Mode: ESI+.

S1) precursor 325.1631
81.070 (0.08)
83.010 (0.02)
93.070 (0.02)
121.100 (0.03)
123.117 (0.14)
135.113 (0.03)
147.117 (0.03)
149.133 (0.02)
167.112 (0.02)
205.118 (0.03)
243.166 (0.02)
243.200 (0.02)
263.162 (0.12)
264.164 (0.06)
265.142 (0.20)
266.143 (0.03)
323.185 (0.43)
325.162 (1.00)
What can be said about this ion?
C15H26NaO6+; most likely C15H26O6 as [M+Na]+. No structure assigned. (p = 0.93). RT 205 s.
Peak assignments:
  m/z 325.162 precursor
  m/z 265.142 C13H22NaO4+
  m/z 263.162 C14H24NaO3+
  m/z 149.133 C11H17+
  m/z 147.117 C11H15+
  m/z 123.117 C9H15+
  m/z 93.070 C7H9+
  m/z 83.010 C2H4NaO2+
  m/z 81.070 C6H9+
Ranked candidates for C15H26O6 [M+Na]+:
  2,2-bis(acetyloxymethyl)heptyl acetate, CCCCCC(COC(C)=O)(COC(C)=O)COC(C)=O: 0.08
  (3,6-diacetyloxy-2,4-dimethylheptyl) acetate, CC(=O)OCC(C)C(OC(C)=O)C(C)CC(C)OC(C)=O: 0.08
  something else: 0.84

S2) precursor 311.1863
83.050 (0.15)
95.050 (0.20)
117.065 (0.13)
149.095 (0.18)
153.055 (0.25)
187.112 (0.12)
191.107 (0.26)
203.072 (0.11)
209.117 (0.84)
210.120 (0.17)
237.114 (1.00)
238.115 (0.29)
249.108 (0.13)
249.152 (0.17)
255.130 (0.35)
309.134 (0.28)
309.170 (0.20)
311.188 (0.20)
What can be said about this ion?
Best ion formula, uncertain: C17H27O5+. RT 205 s.

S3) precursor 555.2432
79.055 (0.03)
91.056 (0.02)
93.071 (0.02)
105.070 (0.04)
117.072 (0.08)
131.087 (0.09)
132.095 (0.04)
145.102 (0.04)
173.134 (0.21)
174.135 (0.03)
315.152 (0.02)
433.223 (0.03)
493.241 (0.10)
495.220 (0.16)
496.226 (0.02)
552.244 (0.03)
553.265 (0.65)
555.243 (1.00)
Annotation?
Best ion formula, uncertain: C25H40NaO12+. This scan alone may not settle the call. RT 205 s.

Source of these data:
Sample origin: Homo sapiens
MS platform: maXis
Sample: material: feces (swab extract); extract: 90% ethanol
Project: AMG 500 09202016
Repository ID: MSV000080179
